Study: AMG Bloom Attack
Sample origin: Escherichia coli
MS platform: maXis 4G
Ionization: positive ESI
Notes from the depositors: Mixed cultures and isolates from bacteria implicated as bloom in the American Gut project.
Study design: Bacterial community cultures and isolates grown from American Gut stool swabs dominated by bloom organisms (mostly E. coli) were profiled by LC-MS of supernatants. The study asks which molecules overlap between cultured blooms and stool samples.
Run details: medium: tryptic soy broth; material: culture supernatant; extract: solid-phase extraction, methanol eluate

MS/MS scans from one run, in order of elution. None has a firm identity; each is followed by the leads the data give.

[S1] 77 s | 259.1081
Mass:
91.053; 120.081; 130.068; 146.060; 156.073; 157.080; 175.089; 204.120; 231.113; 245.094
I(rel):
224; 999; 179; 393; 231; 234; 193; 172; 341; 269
Ion formula probably C14H15N2O3+. (p = 0.58).
Peaks: 91.053 = C7H7+; 120.081 = C8H10N+; 146.060 = C9H8NO+; 231.113 = C13H15N2O2+ loss of CO

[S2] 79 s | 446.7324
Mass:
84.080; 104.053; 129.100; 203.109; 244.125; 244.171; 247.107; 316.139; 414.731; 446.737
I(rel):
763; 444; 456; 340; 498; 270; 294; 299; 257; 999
Small ions: 84.080 C5H10N+. No confident formula. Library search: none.

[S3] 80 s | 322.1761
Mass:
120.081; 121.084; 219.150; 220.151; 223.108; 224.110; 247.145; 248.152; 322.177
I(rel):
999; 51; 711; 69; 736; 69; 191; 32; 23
Likely Val-Phe-Gly, CC(C)C(N)C(=O)NC(Cc1ccccc1)C(=O)NCC(=O)O or a close isomer (C16H23N3O4, [M+H]+). Class: Polypeptides. (p = 0.79).
Peaks: 120.081 = C8H10N+; 219.150 = C13H19N2O+; 223.108 = C11H15N2O3+ loss of C5H9NO; 247.145 = C14H19N2O2+ loss of C2H5NO2; 322.177 = C16H24N3O4+ precursor
Candidates for C16H23N3O4 [M+H]+, with the chance of each: Val-Phe-Gly, CC(C)C(N)C(=O)NC(Cc1ccccc1)C(=O)NCC(=O)O 0.79; something else 0.21

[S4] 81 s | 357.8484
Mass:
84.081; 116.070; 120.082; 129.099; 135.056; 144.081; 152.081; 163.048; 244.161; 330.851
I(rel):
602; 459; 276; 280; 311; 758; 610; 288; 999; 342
Small ions: 144.081 C10H10N+, 116.070 C5H10NO2+, 84.081 C5H10N+. No confident formula. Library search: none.

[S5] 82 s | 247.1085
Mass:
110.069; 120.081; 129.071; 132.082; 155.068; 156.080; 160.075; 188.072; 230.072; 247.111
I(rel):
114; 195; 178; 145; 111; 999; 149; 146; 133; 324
Ion formula probably C13H15N2O3+. (p = 0.82).
Peaks: 120.081 = C8H10N+; 129.071 = C10H9+; 156.080 = C11H10N+ loss of C2H5NO3; 160.075 = C10H10NO+ loss of C3H5NO2; 188.072 = C11H10NO2+ loss of C2H5NO
Candidates for C13H14N2O3 [M+H]+, with the chance of each: O=C(O)C1Cc2c([nH]c3ccccc23)C(CO)N1 0.20; something else 0.80

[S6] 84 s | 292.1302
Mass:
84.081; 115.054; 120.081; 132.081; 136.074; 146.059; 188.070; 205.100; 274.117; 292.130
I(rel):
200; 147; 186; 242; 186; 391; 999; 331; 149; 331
Likely NC(CO)C(=O)NC(Cc1c[nH]c2ccccc12)C(=O)O or a close isomer (C14H17N3O4, [M+H]+). (p = 0.71).
Peaks: 84.081 = C5H10N+; 115.054 = C9H7+; 120.081 = C8H10N+; 132.081 = C9H10N+; 146.059 = C9H8NO+; 188.070 = C11H10NO2+; 274.117 = C14H16N3O3+ loss of H2O; 292.130 = C14H18N3O4+ precursor
Candidates for C14H17N3O4 [M+H]+, with the chance of each: NC(CO)C(=O)NC(Cc1c[nH]c2ccccc12)C(=O)O 0.71; NC(COC(=O)C(N)Cc1c[nH]c2ccccc12)C(=O)O 0.04; something else 0.25

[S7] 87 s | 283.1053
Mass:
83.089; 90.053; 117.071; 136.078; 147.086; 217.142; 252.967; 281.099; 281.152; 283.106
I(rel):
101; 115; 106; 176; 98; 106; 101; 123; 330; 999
Ion formula C14H16N2NaO3+; adduct and structure open. Another ion of the same compound would help confirm this.

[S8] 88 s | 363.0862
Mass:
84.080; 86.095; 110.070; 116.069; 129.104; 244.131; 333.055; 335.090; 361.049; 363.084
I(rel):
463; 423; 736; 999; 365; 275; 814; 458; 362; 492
Neutral losses: CO to 335.090. Small ions: 116.069 C5H10NO2+, 86.095 C5H12N+, 84.080 C5H10N+. No confident formula. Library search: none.

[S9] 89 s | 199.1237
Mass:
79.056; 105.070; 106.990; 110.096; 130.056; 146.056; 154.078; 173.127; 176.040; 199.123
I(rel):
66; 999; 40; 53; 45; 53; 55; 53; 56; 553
Ion formula C13H15N2+; adduct and structure open. A better scan would help confirm this. (p = 0.98).
Peaks: 79.056 = C6H7+; 105.070 = C8H9+ loss of C5H6N2; 110.096 = C7H12N+ loss of C6H3N; 199.123 = C13H15N2+ precursor
Candidates, with the chance of each: 1-[(3-methylphenyl)methyl]pyridin-1-ium-2-amine, Cc1cccc(C[n+]2ccccc2N)c1 as [M]+ 0.43; 1-[(3-methylphenyl)methyl]pyridin-4-imine, Cc1cccc(Cn2ccc(=N)cc2)c1 as [M+H]+ 0.14; something else 0.43

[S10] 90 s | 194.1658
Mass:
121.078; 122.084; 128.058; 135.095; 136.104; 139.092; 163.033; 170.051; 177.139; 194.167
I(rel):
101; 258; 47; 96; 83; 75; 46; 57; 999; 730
Likely formula C11H19N3 ([M+H]+, ion C11H20N3+). A better scan would help confirm this. (p = 0.87).
Peaks: 177.139 = C11H17N2+ loss of NH3; 194.167 = C11H20N3+ precursor

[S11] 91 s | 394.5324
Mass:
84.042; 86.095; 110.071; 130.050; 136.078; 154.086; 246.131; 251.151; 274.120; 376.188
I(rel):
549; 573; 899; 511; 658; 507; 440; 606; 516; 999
Small ions: 86.095 C5H12N+. No confident formula. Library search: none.

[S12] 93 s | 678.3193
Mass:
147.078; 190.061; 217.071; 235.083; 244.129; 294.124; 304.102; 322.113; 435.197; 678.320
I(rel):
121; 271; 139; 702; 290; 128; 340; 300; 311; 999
Ion formula probably C29H44N9O10+. (p = 0.84).
Peaks: 190.061 = C9H8N3O2+; 678.320 = C29H44N9O10+ precursor

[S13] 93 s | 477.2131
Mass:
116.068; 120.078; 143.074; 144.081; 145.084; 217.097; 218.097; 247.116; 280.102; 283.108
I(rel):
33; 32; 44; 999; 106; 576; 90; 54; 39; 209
Ion formula probably C26H29N4O5+. (p = 0.67).
Peaks: 144.081 = C10H10N+; 217.097 = C12H13N2O2+; 218.097 = C16H12N+

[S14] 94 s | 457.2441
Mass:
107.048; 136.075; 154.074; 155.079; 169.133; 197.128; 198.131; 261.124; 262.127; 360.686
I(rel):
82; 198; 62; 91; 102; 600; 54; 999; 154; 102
Tentatively Mabetailiamide, CC(C)C1NC(=O)C2CCCN2C(=O)C(Cc2ccc(O)cc2)NC(=O)C2CCCN2C1=O or a related isomer (C24H32N4O5, [M+H]+). (p = 0.59).
Peaks: 107.048 = C7H7O+; 136.075 = C8H10NO+; 169.133 = C9H17N2O+; 197.128 = C10H17N2O2+
Candidates for C24H32N4O5 [M+H]+, with the chance of each: Mabetailiamide, CC(C)C1NC(=O)C2CCCN2C(=O)C(Cc2ccc(O)cc2)NC(=O)C2CCCN2C1=O 0.59; something else 0.41

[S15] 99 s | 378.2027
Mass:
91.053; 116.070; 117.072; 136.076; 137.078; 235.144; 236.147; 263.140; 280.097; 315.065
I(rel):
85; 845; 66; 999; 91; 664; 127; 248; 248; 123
Tentatively Tyr-Val-Pro, CC(C)C(NC(=O)C(N)Cc1ccc(O)cc1)C(=O)N1CCCC1C(=O)O or a related isomer (C19H27N3O5, [M+H]+). (p = 0.68).
Peaks: 91.053 = C7H7+; 116.070 = C5H10NO2+; 136.076 = C8H10NO+; 235.144 = C13H19N2O2+; 263.140 = C14H19N2O3+
Candidates for C19H27N3O5 [M+H]+, with the chance of each: Tyr-Val-Pro, CC(C)C(NC(=O)C(N)Cc1ccc(O)cc1)C(=O)N1CCCC1C(=O)O 0.68; Val-Tyr-Pro, CC(C)C(N)C(=O)NC(Cc1ccc(O)cc1)C(=O)N1CCCC1C(=O)O 0.12; something else 0.20

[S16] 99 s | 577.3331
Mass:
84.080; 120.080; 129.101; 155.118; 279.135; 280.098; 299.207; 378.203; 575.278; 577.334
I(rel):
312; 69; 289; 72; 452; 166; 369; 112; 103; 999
Likely formula C28H44N6O7 ([M+H]+, ion C28H45N6O7+). (p = 0.78).
Peaks: 84.080 = C5H10N+; 120.080 = C8H10N+; 155.118 = C8H15N2O+; 280.098 = C17H14NO3+; 299.207 = C14H27N4O3+; 378.203 = C19H28N3O5+; 577.334 = C28H45N6O7+ precursor

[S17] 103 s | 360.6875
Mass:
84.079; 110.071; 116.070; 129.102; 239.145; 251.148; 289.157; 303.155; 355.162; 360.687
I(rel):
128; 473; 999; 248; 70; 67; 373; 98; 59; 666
Small ions: 116.070 C5H10NO2+, 84.079 C5H10N+. No confident formula. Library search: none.

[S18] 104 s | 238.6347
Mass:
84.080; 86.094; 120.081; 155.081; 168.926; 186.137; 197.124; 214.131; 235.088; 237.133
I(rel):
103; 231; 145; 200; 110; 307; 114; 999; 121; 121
No confident formula. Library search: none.

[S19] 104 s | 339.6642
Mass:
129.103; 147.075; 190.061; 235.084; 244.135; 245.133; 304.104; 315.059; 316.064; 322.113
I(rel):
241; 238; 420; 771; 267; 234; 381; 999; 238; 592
Small ions: 129.103 C6H13N2O+. No confident formula. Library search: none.

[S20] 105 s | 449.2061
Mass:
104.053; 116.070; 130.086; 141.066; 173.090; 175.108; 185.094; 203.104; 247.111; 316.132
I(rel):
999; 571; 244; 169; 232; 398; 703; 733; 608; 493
Likely CSCCC(NC(=O)C(NC(=O)C(N)C(C)O)C(C)O)C(=O)N1CCCC1C(=O)O or a close isomer (C18H32N4O7S, [M+H]+). (p = 0.76).
Peaks: 104.053 = C4H10NS+; 116.070 = C5H10NO2+; 130.086 = C6H12NO2+; 141.066 = C6H9N2O2+; 173.090 = C7H13N2O3+; 175.108 = C7H15N2O3+; 247.111 = C10H19N2O3S+; 316.132 = C13H22N3O4S+
Candidates for C18H32N4O7S [M+H]+, with the chance of each: CSCCC(NC(=O)C(NC(=O)C(N)C(C)O)C(C)O)C(=O)N1CCCC1C(=O)O 0.76; something else 0.24

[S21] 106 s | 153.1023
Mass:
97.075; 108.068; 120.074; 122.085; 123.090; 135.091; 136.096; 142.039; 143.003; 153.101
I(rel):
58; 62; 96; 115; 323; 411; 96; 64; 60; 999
Likely formula C8H12N2O ([M+H]+, ion C8H13N2O+). (p = 0.72).
Peaks: 97.075 = C5H9N2+ loss of C3H4O; 123.090 = C7H11N2+ loss of CH2O; 135.091 = C8H11N2+ loss of H2O; 153.101 = C8H13N2O+ precursor
Candidates for C8H12N2O [M+H]+, with the chance of each: CCc1cnc(CCO)cn1 (in silico) 0.04; CCc1cncc(CCO)n1 (in silico) 0.04; Cc1cnc(CCO)c(C)n1 (in silico) 0.03; something else 0.89

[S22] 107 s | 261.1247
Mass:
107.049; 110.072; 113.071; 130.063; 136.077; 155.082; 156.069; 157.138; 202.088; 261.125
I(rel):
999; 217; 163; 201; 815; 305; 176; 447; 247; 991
Tentatively cyclo(tyrosyl-prolyl), O=C1NC(Cc2ccc(O)cc2)C(=O)N2CCCC12 or a related isomer (C14H16N2O3, [M+H]+).

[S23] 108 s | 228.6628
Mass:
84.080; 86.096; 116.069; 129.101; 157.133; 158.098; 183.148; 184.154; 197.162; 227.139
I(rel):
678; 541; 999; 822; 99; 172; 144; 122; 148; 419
No confident formula. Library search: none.

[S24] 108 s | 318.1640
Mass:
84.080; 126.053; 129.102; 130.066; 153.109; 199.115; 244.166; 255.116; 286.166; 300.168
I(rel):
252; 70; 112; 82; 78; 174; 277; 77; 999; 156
Ion formula probably C13H24N3O6+. This spectrum alone may not be enough to confirm it. Much of the strong signal is not assigned to this ion.

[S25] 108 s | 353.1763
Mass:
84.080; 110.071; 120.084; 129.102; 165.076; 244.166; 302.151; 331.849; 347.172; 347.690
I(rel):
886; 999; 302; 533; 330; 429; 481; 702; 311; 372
Small ions: 84.080 C5H10N+. No confident formula. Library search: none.

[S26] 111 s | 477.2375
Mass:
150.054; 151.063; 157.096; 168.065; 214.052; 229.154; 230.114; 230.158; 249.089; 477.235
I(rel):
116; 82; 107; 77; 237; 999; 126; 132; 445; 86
Likely formula C20H36N4O7S ([M+H]+, ion C20H37N4O7S+). (p = 0.90).
Peaks: 150.054 = C8H8NO2+; 157.096 = C7H13N2O2+; 168.065 = C8H10NO3+; 214.052 = C9H12NO3S+; 229.154 = C11H21N2O3+; 477.235 = C20H37N4O7S+ precursor
Candidates for C20H36N4O7S [M+H]+, with the chance of each: CCC(C)C(NC(=O)C1CCCN1C(=O)C(CCS(C)=O)NC(=O)C(N)C(C)O)C(=O)O (in silico) 0.08; CC(C)CC(NC(=O)C1CCCN1C(=O)C(CCS(C)=O)NC(=O)C(N)C(C)O)C(=O)O (in silico) 0.03; something else 0.89

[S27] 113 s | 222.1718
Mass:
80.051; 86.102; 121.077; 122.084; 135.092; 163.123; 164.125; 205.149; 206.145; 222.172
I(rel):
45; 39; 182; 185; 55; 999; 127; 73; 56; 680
Likely formula C11H19N5 ([M+H]+, ion C11H20N5+). A better scan would help confirm this. (p = 0.89).
Peaks: 121.077 = C7H9N2+; 135.092 = C8H11N2+ loss of C3H9N3; 163.123 = C10H15N2+ loss of CH5N3; 222.172 = C11H20N5+ precursor

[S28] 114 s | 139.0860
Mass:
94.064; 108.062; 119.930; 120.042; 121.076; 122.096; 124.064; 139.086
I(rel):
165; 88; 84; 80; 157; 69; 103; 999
Likely formula C7H10N2O ([M+H]+, ion C7H11N2O+). (p = 0.87).
Peaks: 94.064 = C6H8N+ loss of CH3NO; 121.076 = C7H9N2+ loss of H2O; 139.086 = C7H11N2O+ precursor
Candidates for C7H10N2O [M+H]+, with the chance of each: CN(O)c1cccc(N)c1 0.20; (4-amino-5-methyl-3-pyridinyl)methanol, Cc1cncc(CO)c1N 0.08; N-[(Z)-(1-methyl-2-pyridinylidene)methyl]hydroxylamine, CN1C=CC=CC1=CNO 0.05; something else 0.67

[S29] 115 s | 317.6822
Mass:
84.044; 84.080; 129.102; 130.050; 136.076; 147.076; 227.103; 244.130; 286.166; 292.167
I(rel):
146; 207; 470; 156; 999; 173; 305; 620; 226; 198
Small ions: 84.080 C5H10N+. No confident formula. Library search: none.

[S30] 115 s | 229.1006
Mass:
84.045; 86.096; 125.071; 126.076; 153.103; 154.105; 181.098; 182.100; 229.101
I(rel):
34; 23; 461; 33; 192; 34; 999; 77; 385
Tentatively cyclo(methionylpropyl), CSCCC1NC(=O)C2CCCN2C1=O or a related isomer (C10H16N2O2S, [M+H]+). (p = 0.59).
Peaks: 125.071 = C6H9N2O+; 153.103 = C8H13N2O+ loss of C2H4OS; 181.098 = C9H13N2O2+ loss of CH4S; 229.101 = C10H17N2O2S+ precursor
Candidates for C10H16N2O2S [M+H]+, with the chance of each: cyclo(methionylpropyl), CSCCC1NC(=O)C2CCCN2C1=O 0.59; something else 0.41

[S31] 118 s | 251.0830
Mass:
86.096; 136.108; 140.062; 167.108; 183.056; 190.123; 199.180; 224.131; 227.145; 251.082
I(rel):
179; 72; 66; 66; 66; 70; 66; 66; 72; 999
Ion formula C10H16N2NaO2S+; adduct and structure open. Another ion of the same compound would help confirm this.

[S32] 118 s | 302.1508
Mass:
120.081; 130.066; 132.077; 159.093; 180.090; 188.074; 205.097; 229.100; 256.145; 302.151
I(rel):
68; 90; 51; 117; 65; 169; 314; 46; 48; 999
Likely formula C16H19N3O3 ([M+H]+, ion C16H20N3O3+). A better scan would help confirm this. (p = 0.75).
Peaks: 120.081 = C8H10N+; 130.066 = C9H8N+; 132.077 = C4H10N3O2+; 159.093 = C10H11N2+; 205.097 = C11H13N2O2+ loss of C5H7NO; 256.145 = C15H18N3O+ loss of CH2O2; 302.151 = C16H20N3O3+ precursor

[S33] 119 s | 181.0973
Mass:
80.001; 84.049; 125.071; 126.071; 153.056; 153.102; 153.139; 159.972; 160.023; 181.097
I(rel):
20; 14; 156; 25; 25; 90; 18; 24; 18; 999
Ion formula probably C9H13N2O2+. May be an in-source fragment. (p = 0.81).
Peaks: 125.071 = C6H9N2O+ loss of C3H4O; 153.102 = C8H13N2O+ loss of CO; 181.097 = C9H13N2O2+ precursor

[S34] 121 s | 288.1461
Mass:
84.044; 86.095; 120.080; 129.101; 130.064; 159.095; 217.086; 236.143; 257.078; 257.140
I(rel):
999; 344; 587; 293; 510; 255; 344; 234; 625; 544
Small ions: 86.095 C5H12N+. No confident formula. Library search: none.
